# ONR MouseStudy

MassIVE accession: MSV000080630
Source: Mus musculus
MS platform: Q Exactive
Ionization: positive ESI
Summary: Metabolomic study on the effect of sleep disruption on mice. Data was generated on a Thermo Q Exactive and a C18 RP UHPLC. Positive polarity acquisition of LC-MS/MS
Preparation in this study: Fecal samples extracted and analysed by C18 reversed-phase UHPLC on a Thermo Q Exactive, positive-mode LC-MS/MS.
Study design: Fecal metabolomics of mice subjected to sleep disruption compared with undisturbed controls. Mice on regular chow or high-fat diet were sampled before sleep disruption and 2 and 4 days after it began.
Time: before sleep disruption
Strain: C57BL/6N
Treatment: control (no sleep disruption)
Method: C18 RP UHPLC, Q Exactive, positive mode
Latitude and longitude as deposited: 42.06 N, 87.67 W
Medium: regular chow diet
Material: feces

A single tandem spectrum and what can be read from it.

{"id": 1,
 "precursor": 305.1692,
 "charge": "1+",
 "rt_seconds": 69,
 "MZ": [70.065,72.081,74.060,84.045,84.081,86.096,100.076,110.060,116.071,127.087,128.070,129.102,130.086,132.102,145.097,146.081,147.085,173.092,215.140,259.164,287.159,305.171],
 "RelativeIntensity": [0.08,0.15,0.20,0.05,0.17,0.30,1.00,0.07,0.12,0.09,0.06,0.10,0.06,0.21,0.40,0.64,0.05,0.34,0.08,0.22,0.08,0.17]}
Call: Ion C13H25N2O6+, likely [M+H]+ of C13H24N2O6; structure open. Likely class: Carboxylic acids and derivatives. This scan alone may not settle the call.
Peak assignments: m/z 70.065 C4H8N+ | m/z 72.081 C4H10N+ | m/z 74.060 C3H8NO+ | m/z 84.045 C4H6NO+ | m/z 84.081 C5H10N+ | m/z 86.096 C5H12N+ | m/z 100.076 C5H10NO+ | m/z 110.060 C6H8NO+ | m/z 116.071 C5H10NO2+ | m/z 127.087 C6H11N2O+ | m/z 128.070 C6H10NO2+ | m/z 129.102 C6H13N2O+ | m/z 130.086 C6H12NO2+ | m/z 132.102 C6H14NO2+ | m/z 145.097 C6H13N2O2+ | m/z 146.081 C6H12NO3+ | m/z 173.092 C7H13N2O3+ | m/z 215.140 C10H19N2O3+ (C3H6O3 lost) | m/z 259.164 C12H23N2O4+ (CH2O2 lost) | m/z 287.159 C13H23N2O5+ (H2O lost) | m/z 305.171 precursor
